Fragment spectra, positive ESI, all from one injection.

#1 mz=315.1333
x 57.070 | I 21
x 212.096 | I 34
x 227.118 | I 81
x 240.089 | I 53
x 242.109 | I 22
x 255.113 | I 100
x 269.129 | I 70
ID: Likely DMCM, CCc1c(C(=O)OC)ncc2[nH]c3cc(OC)c(OC)cc3c12 (C17H18N2O4, [M+H]+). Confidence 0.73. RT 1.0 min. Collision energy 50.
Possible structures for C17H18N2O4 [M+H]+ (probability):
DMCM, CCc1c(C(=O)OC)ncc2[nH]c3cc(OC)c(OC)cc3c12: 0.73
C=CC1=C(C)C(=Cc2[nH]c(C=O)c(CCC(=O)O)c2C)NC1=O: 0.07
C=CC1=C(C)C(=O)NC1=Cc1[nH]c(C=O)c(CCC(=O)O)c1C: 0.04
none of these: 0.16
Fragment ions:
m/z 57.070 C4H9+
m/z 227.118 C14H15N2O+ (loss of C3H4O3)
m/z 240.089 C14H12N2O2+•
m/z 255.113 C15H15N2O2+ from *c1ncc2[nH]c3cc(OC)c(OC)cc3c2c1CC
m/z 269.129 C16H17N2O2+ (loss of CH2O2)

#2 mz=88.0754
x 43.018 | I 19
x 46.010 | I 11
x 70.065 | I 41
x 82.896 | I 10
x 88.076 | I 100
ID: Likely formula C4H9NO ([M+H]+, ion C4H10NO+). Confidence 0.83. RT 1.0 min. Collision energy 50.
Possible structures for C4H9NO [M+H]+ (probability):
2-(1-Aziridinyl)ethanol, OCCN1CC1: 0.17
3-aminobut-3-en-2-ol, C=C(N)C(C)O: 0.03
(1-methylaziridin-2-yl)methanol, CN1CC1CO: 0.03
none of these: 0.77
Fragment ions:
m/z 43.018 C2H3O+ (loss of C2H7N)
m/z 70.065 C4H8N+ (loss of H2O)
m/z 88.076 precursor

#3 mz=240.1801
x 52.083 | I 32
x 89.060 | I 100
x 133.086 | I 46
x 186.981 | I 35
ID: Composition C10H26NO5+; not identified further. This scan alone may not settle the call. Much of the strong signal is not assigned to this ion. RT 1.0 min. Collision energy 50.

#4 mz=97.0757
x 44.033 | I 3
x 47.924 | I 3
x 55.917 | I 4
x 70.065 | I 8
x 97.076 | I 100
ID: Best ion formula, uncertain: C5H9N2+. RT 1.0 min. Collision energy 50.

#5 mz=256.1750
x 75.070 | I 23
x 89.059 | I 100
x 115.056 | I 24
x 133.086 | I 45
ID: Best ion formula, uncertain: C10H26NO6+. Confidence 0.52. RT 1.0 min. Collision energy 50.
Possible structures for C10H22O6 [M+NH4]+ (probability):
pentaethylene glycol, OCCOCCOCCOCCOCCO: 0.46
none of these: 0.54
Fragment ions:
m/z 89.059 C4H9O2+
m/z 133.086 C6H13O3+

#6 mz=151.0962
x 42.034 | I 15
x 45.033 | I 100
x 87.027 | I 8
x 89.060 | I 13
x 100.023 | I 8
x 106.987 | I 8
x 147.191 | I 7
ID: Likely formula C6H14O4 ([M+H]+, ion C6H15O4+). This scan alone may not settle the call. Confidence 0.80. RT 1.0 min. Collision energy 50.
Possible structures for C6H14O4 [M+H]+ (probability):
Triethylene glycol, OCCOCCOCCO: 0.35
none of these: 0.65
Fragment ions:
m/z 45.033 C2H5O+
m/z 89.060 C4H9O2+ (loss of C2H6O2)

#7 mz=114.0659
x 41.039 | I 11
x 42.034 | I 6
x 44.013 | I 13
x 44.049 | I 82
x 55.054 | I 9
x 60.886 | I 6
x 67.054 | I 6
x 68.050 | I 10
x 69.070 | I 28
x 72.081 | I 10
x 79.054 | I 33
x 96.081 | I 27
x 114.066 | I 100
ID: Likely formula C4H7N3O ([M+H]+, ion C4H8N3O+). The spectrum may be mixed. RT 1.0 min. Collision energy 50.

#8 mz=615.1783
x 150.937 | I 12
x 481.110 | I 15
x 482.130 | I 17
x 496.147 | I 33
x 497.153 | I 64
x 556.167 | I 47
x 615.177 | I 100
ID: Unassigned. RT 1.0 min. Collision energy 50.

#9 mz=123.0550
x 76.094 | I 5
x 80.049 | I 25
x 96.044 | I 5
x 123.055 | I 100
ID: [M+H]+ of C6H6N2O; best candidate, uncertain: Nicotinamide, NC(=O)c1cccnc1. Confidence 0.60. RT 1.0 min. Collision energy 50.
Possible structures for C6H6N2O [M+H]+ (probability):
Nicotinamide, NC(=O)c1cccnc1: 0.60
Isonicotinamide, NC(=O)c1ccncc1: 0.13
none of these: 0.27
Fragment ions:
m/z 80.049 C5H6N+ (loss of HNCO)
m/z 96.044 C5H6NO+ (loss of HCN)
m/z 123.055 precursor

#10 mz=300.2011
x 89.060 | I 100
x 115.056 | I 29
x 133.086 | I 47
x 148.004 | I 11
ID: Tentatively Hexaethylene glycol, OCCOCCOCCOCCOCCOCCO or a related isomer (C12H26O7, [M+NH4]+). Confidence 0.64. RT 1.0 min. Collision energy 50.
Possible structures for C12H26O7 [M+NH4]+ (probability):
Hexaethylene glycol, OCCOCCOCCOCCOCCOCCO: 0.49
none of these: 0.51
Fragment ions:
m/z 89.060 C4H9O2+
m/z 133.086 C6H13O3+

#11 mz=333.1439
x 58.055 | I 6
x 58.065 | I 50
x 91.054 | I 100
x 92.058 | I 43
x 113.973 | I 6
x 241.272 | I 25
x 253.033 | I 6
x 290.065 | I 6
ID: Best ion formula, uncertain: C17H21N2O5+. This scan alone may not settle the call. Confidence 0.89. The spectrum may be mixed. RT 1.0 min. Collision energy 50.
Fragment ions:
m/z 58.065 C3H8N+
m/z 91.054 C7H7+

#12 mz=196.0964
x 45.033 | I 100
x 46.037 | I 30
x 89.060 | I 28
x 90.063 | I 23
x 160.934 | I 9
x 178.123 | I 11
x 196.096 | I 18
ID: Best ion formula, uncertain: C10H14NO3+. Confidence 0.57. The spectrum may be mixed. RT 1.0 min. Collision energy 50.
Fragment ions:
m/z 45.033 C2H5O+
m/z 89.060 C4H9O2+
m/z 196.096 precursor

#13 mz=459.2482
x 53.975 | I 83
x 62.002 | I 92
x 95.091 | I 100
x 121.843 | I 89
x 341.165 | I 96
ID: Best ion formula, uncertain: C25H35N2O6+. Much of the strong signal is not assigned to this ion. RT 1.0 min. Collision energy 50.

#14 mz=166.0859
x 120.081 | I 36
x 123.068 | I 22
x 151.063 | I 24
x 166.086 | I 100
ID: Likely formula C9H11NO2 ([M+H]+, ion C9H12NO2+). Confidence 0.85. RT 1.0 min. Collision energy 50.
Fragment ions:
m/z 120.081 C8H10N+ (loss of CH2O2)
m/z 123.068 C7H9NO+•
m/z 151.063 C8H9NO2+•
m/z 166.086 precursor

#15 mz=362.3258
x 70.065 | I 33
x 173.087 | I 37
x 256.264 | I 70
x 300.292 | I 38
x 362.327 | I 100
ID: Best ion formula, uncertain: C20H44NO4+. Confidence 0.61. RT 1.0 min. Collision energy 50.
Fragment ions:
m/z 70.065 C4H8N+
m/z 256.264 C16H34NO+
m/z 362.327 precursor

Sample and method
Organism: Homo sapiens (uninfected)
Acquired on: Thermo Orbitrap Exploris 240
Sample metadata: dose: 41 µM; health: uninfected; material: red blood cells; time: 8 h; chromatography: HILIC; Atlantis Premier BEH Z-HILIC (100 x 2.1mm, 1.7um)
Study: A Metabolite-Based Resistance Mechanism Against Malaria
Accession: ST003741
